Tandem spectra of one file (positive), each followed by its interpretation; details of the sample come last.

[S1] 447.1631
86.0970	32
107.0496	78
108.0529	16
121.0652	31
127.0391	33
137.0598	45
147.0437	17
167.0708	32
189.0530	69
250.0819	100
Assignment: Low-mass fragments fit 127.0391 C6H7O3+, 121.0652 C8H9O+, 107.0496 C7H7O+, 86.0970 C5H12N+. Commonly read as 86.0970 (leucine or isoleucine immonium), though other structures fit. Elutes at 9.3 min.

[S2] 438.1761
70.0659	98
84.0813	20
105.0704	42	C8H9+
107.0495	48	C7H7O+
137.0597	100	C8H9O2+
137.0713	42
201.0553	46	C12H9O3+
224.0378	33
302.1482	20
395.1697	19
Assignment: Composition C21H28NO9+; not identified further. This scan alone may not settle the call. Elutes at 10.2 min.

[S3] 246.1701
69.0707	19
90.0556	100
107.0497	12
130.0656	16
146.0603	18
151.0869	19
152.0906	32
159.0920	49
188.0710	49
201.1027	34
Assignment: Composition C12H24NO4+; not identified further. Elutes at 9.8 min.

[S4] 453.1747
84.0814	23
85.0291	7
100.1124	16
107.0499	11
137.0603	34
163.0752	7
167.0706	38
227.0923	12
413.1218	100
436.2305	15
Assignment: Low-mass fragments fit 137.0603 C8H9O2+, 107.0499 C7H7O+, 100.1124 C6H14N+, 85.0291 C4H5O2+, 84.0814 C5H10N+. Commonly read as 84.0814 (lysine or pipecolate immonium), though other structures fit. Elutes at 9.8 min.

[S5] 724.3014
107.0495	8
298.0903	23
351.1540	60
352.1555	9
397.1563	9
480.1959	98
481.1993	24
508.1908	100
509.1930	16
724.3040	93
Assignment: Low-mass fragments fit 107.0495 C7H7O+. Elutes at 9.4 min.

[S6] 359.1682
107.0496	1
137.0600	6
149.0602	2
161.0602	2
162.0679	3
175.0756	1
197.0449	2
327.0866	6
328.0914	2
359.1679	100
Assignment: Low-mass fragments fit 107.0496 C7H7O+. Elutes at 9.4 min.

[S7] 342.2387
70.0659	100	C4H8N+
72.0815	16	C4H10N+
86.0971	38	C5H12N+
105.0341	9	C7H5O+
107.0496	13	C7H7O+
132.1024	21	C6H14NO2+
137.0600	14	C8H9O2+
211.1445	10	C11H19N2O2+
229.1551	48	C11H21N2O3+
342.2372	37	C17H32N3O4+ (precursor)
Assignment: [M+H]+ of C17H31N3O4; a weak lead is Leu-Pro-Ile, CCC(C)C(NC(=O)C1CCCN1C(=O)C(N)CC(C)C)C(=O)O or something close to it. Elutes at 9.2 min.
Chance of each structure for C17H31N3O4 [M+H]+: diprotin A, CCC(C)C(N)C(=O)N1CCCC1C(=O)NC(C(=O)O)C(C)CC, p=0.19; Leu-Pro-Ile, CCC(C)C(NC(=O)C1CCCN1C(=O)C(N)CC(C)C)C(=O)O, p=0.06; Ile-Pro-Leu, CCC(C)C(N)C(=O)N1CCCC1C(=O)NC(CC(C)C)C(=O)O, p=0.04; not listed, p=0.71

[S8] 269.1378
81.0706	55	C6H9+
87.0447	47	C4H7O2+
93.0706	55	C7H9+
95.0862	100	C7H11+
111.0809	47	C7H11O+
116.0712	44
121.0653	50	C8H9O+
217.1227	46
235.1330	92
253.1435	75
Assignment: Ion C14H21O5+, likely [M+H]+ of C14H20O5; structure open. Elutes at 9.4 min.

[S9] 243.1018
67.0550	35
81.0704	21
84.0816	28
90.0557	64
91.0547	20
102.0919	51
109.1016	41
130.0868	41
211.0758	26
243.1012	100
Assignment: Mass differences fit CH4O to 211.0758. Low-mass fragments fit 102.0919 C5H12NO+, 91.0547 C7H7+, 90.0557 C3H8NO2+, 84.0816 C5H10N+, 81.0704 C6H9+. Commonly read as 91.0547 (benzyl or tropylium), 84.0816 (lysine or pipecolate immonium), though other structures fit. Elutes at 10.0 min.

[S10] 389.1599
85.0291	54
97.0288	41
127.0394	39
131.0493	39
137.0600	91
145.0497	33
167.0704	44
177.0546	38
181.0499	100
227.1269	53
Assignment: Low-mass fragments fit 131.0493 C9H7O+, 127.0394 C6H7O3+, 97.0288 C5H5O2+, 85.0291 C4H5O2+. Elutes at 9.8 min.

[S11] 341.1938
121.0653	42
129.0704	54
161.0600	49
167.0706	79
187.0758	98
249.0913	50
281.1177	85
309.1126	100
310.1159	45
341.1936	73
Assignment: Probably not a sample metabolite as such: calcium adduct ion, CaC16H33N2OS+. Elutes at 10.2 min.

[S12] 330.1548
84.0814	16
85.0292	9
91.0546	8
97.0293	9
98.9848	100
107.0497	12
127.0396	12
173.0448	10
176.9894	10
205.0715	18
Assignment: Ion formula probably C15H24NO7+. This ion alone may not settle the call. Some main peaks are unassigned, so the spectrum may be mixed. Elutes at 9.1 min.

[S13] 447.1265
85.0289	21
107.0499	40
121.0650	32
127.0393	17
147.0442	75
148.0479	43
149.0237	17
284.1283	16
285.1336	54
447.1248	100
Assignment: Low-mass fragments fit 149.0237 C8H5O3+, 127.0393 C6H7O3+, 121.0650 C8H9O+, 107.0499 C7H7O+, 85.0289 C4H5O2+. Commonly read as 149.0237 (phthalate), though other structures fit. Elutes at 9.4 min.

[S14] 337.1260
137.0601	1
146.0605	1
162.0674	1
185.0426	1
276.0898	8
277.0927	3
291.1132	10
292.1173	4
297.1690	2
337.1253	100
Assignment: Composition C15H22NaO7+; not identified further. This ion alone may not settle the call. Elutes at 10.6 min.

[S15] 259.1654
84.0450	34	C4H6NO+
86.0607	90	C4H8NO+
95.0862	34	C7H11+
121.0652	18	C8H9O+
129.0662	36	C5H9N2O2+
130.0503	100	C5H8NO3+
147.0767	32	C5H11N2O3+
181.0653	29
209.0597	31
227.0706	71
Assignment: [M+H]+ of C12H22N2O4; probably Gln-C7:0, CCCCCCC(=O)NC(CCC(N)=O)C(=O)O or a near isomer. Class: Carboxylic acids and derivatives. Elutes at 9.8 min.
Chance of each structure for C12H22N2O4 [M+H]+: 4-methylhexanoylglutamine, CCC(C)CCC(=O)NC(CCC(N)=O)C(=O)O, p=0.05; Gln-C7:0, CCCCCCC(=O)NC(CCC(N)=O)C(=O)O, p=0.05; not listed, p=0.90

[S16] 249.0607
69.0342	31	C4H5O+
69.0706	25	C5H9+
73.0656	100	C4H9O+
81.0340	20	C5H5O+
81.0705	23	C6H9+
85.0291	43	C4H5O2+
97.0291	22	C5H5O2+
121.1016	22
127.0394	35	C6H7O3+
139.1124	23
Assignment: Ion formula probably C9H13O8+. Elutes at 10.5 min.
Chance of each structure for C9H14O9 [M+H-H2O]+: O=C(O)CC(=O)OCC1OC(O)C(O)C(O)C1O, p=0.12; not listed, p=0.88

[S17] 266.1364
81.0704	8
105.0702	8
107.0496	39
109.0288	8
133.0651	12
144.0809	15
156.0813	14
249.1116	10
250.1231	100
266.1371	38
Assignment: Ion formula probably C12H21NNaO4+. This ion alone may not settle the call. Elutes at 10.3 min.

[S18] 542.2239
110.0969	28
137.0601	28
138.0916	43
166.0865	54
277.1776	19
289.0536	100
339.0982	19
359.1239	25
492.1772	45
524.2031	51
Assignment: Low-mass fragments fit 138.0916 C8H12NO+, 110.0969 C7H12N+. Elutes at 10.6 min.

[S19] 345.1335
107.0497	42	C7H7O+
131.0496	9	C9H7O+
133.0653	18	C9H9O+
137.0601	100	C8H9O2+
138.0633	10
163.0757	27	C10H11O2+
253.0860	13	C16H13O3+ (C3H8O3 lost)
285.1128	29	C17H17O4+ (C2H4O2 lost)
327.1262	26
345.1334	41	C19H21O6+ (precursor)
Assignment: Ion C19H21O6+, likely [M+H]+ of C19H20O6; structure open. Elutes at 9.9 min.

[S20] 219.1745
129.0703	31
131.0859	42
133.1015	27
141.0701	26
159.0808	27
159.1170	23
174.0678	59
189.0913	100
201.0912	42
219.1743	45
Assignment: Composition C15H23O+; not identified further. Some main peaks are unassigned, so the spectrum may be mixed. Elutes at 9.7 min.

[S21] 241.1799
67.0550	26	C5H7+
69.0707	32	C5H9+
81.0342	38	C5H5O+
81.0706	39	C6H9+
93.0707	28	C7H9+
95.0862	39	C7H11+
121.1017	59	C9H13+
139.1120	52	C9H15O+
196.1335	84
203.1282	100
Assignment: Composition C14H25O3+; not identified further. Elutes at 10.4 min.

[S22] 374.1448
81.0342	25	C5H5O+
85.0291	98	C4H5O2+
87.0083	32	C3H3O3+
97.0291	42	C5H5O2+
105.0188	51	C3H5O4+
109.0289	34	C6H5O2+
127.0394	100	C6H7O3+
145.0499	56	C6H9O4+
159.0291	27	C6H7O5+
231.0502	32	C9H11O7+
Assignment: [M+NH4]+ of C16H20O9; a weak lead is O=C(O)CC(=O)OCC1OC(OCc2ccccc2)C(O)C(O)C1O or something close to it. Elutes at 10.1 min.
Chance of each structure for C16H20O9 [M+NH4]+: O=C(O)CC(=O)OCC1OC(OCc2ccccc2)C(O)C(O)C1O, p=0.32; not listed, p=0.68

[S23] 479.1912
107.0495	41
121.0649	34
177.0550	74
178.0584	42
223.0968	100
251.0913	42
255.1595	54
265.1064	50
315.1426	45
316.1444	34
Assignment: Low-mass fragments fit 121.0649 C8H9O+, 107.0495 C7H7O+. Elutes at 9.8 min.

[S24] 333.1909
60.0452	5
91.0546	4	C7H7+
107.0497	20	C7H7O+
109.1019	26	C8H13+
137.0600	100	C8H9O2+
138.0634	58
153.1271	10	C10H17O+
154.0863	16
155.0895	13
167.0703	11	C9H11O3+
Assignment: Ion formula probably C16H29O7+. Elutes at 10.0 min.

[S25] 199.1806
69.0706	24	C5H9+
74.0972	100	C4H12N+
81.0706	21	C6H9+
85.0655	22	C5H9O+
93.0705	13	C7H9+
100.0763	29	C5H10NO+ (C6H13N lost)
121.1016	22	C9H13+ (C2H10N2O lost)
139.1120	35	C9H15O+ (C2H8N2 lost)
167.0708	11
199.1810	33	C11H23N2O+ (precursor)
Assignment: Ion formula probably C11H23N2O+. Elutes at 10.2 min.

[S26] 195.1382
79.0549	28	C6H7+
81.0705	31	C6H9+
89.0604	43
93.0705	50	C7H9+
135.1170	45	C10H15+ (C2H4O2 lost)
140.0711	28
145.0287	70
150.0913	35
177.0547	100
178.0860	37
Assignment: Composition C12H19O2+; not identified further. Elutes at 10.4 min.

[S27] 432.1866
85.0292	25	C4H5O2+
86.0971	100
103.0397	23	C4H7O3+
107.0497	44	C7H7O+
127.0394	33	C6H7O3+
145.0653	25	C10H9O+
163.0607	18	C6H11O5+
249.0765	43
347.1702	20
389.1791	58
Assignment: Ion formula probably C19H30NO10+. The call may need more than this one scan. Elutes at 9.7 min.

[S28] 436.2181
60.0453	34
84.0815	53
106.0504	76
130.0867	94
138.0918	36
164.0709	95	C9H10NO2+
181.0500	51	C9H9O4+
182.0535	36
307.1661	100
382.2604	33
Assignment: Composition C19H34NO10+; not identified further. This scan alone may not settle the call. Elutes at 10.1 min.

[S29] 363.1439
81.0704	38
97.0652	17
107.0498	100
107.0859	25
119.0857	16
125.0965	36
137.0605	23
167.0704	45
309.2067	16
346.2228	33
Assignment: Low-mass fragments fit 137.0605 C8H9O2+, 125.0965 C8H13O+, 119.0857 C9H11+, 107.0859 C8H11+, 107.0498 C7H7O+, 97.0652 C6H9O+, 81.0704 C6H9+. Elutes at 9.7 min.

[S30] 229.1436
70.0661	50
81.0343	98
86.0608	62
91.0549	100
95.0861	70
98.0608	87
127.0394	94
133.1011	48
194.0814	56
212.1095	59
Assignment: Low-mass fragments fit 127.0394 C6H7O3+, 95.0861 C7H11+, 81.0343 C5H5O+. Elutes at 9.1 min.

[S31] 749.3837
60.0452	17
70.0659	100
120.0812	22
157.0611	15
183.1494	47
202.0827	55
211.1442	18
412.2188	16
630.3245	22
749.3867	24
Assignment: Low-mass fragments fit 157.0611 C6H9N2O3+, 120.0812 C8H10N+, 70.0659 C4H8N+. Commonly read as 120.0812 (phenylalanine immonium), 70.0659 (proline immonium), though other structures fit. Elutes at 9.6 min.

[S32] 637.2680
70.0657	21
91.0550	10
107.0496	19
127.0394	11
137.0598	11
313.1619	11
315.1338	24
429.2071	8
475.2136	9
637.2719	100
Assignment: Mass differences fit C12H20O10 to 313.1619. Low-mass fragments fit 127.0394 C6H7O3+, 107.0496 C7H7O+, 91.0550 C7H7+, 70.0657 C4H8N+. Commonly read as 91.0550 (benzyl or tropylium), 70.0657 (proline immonium), though other structures fit. Elutes at 9.9 min.

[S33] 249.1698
73.0656	100	C4H9O+
85.0656	50	C5H9O+
93.0704	33	C7H9+
105.0704	40	C8H9+
107.0497	97	C7H7O+
129.0700	40	C10H9+
131.0492	38
159.0804	36
163.0755	36
187.0753	33
Assignment: Ion C12H25O5+, likely [M+H]+ of C12H24O5; structure open. Elutes at 10.6 min.

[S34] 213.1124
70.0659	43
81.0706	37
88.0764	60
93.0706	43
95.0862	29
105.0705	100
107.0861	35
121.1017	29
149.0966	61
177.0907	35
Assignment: Mass differences fit 2 H2O to 177.0907, CH2O2 + H2O to 149.0966, C5H8O4 to 81.0706. Low-mass fragments fit 149.0966 C10H13O+, 121.1017 C9H13+, 107.0861 C8H11+, 105.0705 C8H9+, 95.0862 C7H11+, 93.0706 C7H9+, 88.0764 C4H10NO+, 81.0706 C6H9+, 70.0659 C4H8N+. Commonly read as 70.0659 (proline immonium), though other structures fit. Elutes at 9.2 min.

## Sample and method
Sample origin: Cyrtopodium glutiniferum
Mass spectrometer: Q Exactive Plus
Study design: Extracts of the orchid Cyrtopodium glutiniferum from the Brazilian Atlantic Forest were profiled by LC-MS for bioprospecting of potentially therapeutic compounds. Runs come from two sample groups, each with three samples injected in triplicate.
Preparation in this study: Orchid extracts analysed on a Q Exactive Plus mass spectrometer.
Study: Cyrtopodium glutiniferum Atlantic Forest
